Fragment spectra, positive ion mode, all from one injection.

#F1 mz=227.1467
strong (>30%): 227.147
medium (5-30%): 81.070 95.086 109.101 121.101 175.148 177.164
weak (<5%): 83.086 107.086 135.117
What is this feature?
Likely formula C13H22OS ([M+H]+, ion C13H23OS+). This scan alone may not settle the call. (p = 0.82). Eluted at 201 s.
Fragment ions: 81.070 C6H9+; 83.086 C6H11+; 95.086 C7H11+; 107.086 C8H11+; 109.101 C8H13+; 121.101 C9H13+; 135.117 C10H15+ (C3H8OS lost); 175.148 C13H19+ (H4OS lost); 177.164 C13H21+ (H2OS lost); 227.147 precursor

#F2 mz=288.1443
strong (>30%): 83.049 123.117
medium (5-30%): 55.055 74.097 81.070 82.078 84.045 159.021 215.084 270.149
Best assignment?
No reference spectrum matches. Candidate ion formulas, none certain: C13H22NO6+, score 0.55. Assuming C13H22NO6+: fragments: 123.117 C9H15+, 84.045 C4H6NO+, 83.049 C5H7O+, 81.070 C6H9+, 74.097 C4H12N+, 55.055 C4H7+. Eluted at 201 s.

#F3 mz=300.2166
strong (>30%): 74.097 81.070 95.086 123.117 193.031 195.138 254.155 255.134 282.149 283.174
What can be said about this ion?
The ion is C16H30NO4+. This scan alone may not settle the call. Eluted at 202 s.

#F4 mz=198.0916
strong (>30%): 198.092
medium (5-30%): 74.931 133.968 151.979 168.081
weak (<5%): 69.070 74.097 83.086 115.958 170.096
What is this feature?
Likely calcium adduct ion: CaC7H16N3O+. (p = 0.53). Eluted at 202 s.

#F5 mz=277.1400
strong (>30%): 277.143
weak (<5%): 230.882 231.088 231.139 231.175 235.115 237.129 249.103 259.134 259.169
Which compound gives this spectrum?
Best ion formula, uncertain: C14H22NaO4+. This scan alone may not settle the call. Eluted at 202 s.

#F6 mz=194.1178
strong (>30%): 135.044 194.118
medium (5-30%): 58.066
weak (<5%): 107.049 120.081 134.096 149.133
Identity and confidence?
Likely formula C11H16NO2 ([M]+, ion C11H16NO2+). (p = 0.86). Eluted at 203 s.
Fragment ions: 58.066 C3H8N+; 107.049 C7H7O+ (C4H9NO lost); 120.081 C8H10N+ (C3H6O2 lost); 134.096 C9H12N+ (C2H4O2 lost); 135.044 C8H7O2+ (C3H9N lost); 194.118 precursor
Possible structures for C11H16NO2 [M]+ (probability): (4-carboxyphenyl)methyl-trimethylazanium, C[N+](C)(C)Cc1ccc(C(=O)O)cc1: 57%; (3-carboxyphenyl)methyl-trimethylazanium, C[N+](C)(C)Cc1cccc(C(=O)O)c1: 6%; none of these: 37%

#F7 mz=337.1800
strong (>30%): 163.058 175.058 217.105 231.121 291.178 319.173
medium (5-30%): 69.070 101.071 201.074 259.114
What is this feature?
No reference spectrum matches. Formula: undetermined. Small ions: 101.071 C4H9N2O+, 69.070 C5H9+. Eluted at 204 s.

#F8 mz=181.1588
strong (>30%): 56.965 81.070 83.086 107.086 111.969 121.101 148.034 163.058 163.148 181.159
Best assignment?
The ion is C12H21O+. Eluted at 205 s.

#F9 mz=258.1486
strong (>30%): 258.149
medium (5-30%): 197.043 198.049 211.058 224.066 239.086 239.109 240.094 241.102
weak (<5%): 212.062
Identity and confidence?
Best ion formula, uncertain: C16H20NO2+. Eluted at 205 s.

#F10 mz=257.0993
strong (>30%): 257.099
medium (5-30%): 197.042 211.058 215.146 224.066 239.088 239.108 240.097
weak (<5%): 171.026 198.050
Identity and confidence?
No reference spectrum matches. Candidate ion formulas, none certain: C16H17OS+, score 0.86; C10H18NaO6+, score 0.14. Assuming C16H17OS+: fragment formulas: 239.088 C16H15S+, 211.058 C14H11S+, 197.042 C13H9S+, 171.026 C11H7S+. Precursor loses H2O to 239.088, C2H6O to 211.058. Eluted at 205 s.

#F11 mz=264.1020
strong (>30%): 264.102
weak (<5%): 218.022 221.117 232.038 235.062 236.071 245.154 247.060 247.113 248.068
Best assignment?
Best ion formula, uncertain: C17H14NO2+. Eluted at 207 s.

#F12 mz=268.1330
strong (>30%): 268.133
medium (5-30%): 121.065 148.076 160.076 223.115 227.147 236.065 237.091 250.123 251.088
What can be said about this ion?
Likely formula C17H17NO2 ([M+H]+, ion C17H18NO2+). (p = 0.72). Eluted at 207 s.
Fragment ions: 121.065 C8H9O+; 148.076 C9H10NO+; 160.076 C10H10NO+; 237.091 C16H13O2+ (CH5N lost); 250.123 C17H16NO+ (H2O lost); 268.133 precursor

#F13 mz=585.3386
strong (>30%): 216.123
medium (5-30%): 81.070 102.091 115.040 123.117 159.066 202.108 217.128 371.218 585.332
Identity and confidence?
Best ion formula, uncertain: C29H49N2O10+. (p = 0.58). Eluted at 207 s.
Fragment ions: 81.070 C6H9+; 102.091 C5H12NO+; 115.040 C5H7O3+; 123.117 C9H15+; 159.066 C7H11O4+; 202.108 C9H16NO4+; 216.123 C10H18NO4+; 371.218 C18H31N2O6+; 585.332 precursor

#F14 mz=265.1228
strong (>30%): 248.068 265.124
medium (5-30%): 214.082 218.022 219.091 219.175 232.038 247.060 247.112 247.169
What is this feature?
Best ion formula, uncertain: C18H17O2+. Eluted at 208 s.

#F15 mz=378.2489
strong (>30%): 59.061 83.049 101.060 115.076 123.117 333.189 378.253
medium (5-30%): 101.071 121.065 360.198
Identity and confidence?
Likely formula C18H32O7 ([M+NH4]+, ion C18H36NO7+). This scan alone may not settle the call. (p = 0.92). Eluted at 210 s.
Fragment ions: 83.049 C5H7O+; 101.060 C5H9O2+; 115.076 C6H11O2+; 121.065 C8H9O+; 123.117 C9H15+; 378.253 precursor

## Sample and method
Source given for the study: environmental samples
Instrument: Q Exactive
Preparation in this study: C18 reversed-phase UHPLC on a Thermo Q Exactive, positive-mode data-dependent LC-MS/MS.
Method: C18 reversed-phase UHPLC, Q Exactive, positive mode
Project: EMP 500 Metabolomics
Tags: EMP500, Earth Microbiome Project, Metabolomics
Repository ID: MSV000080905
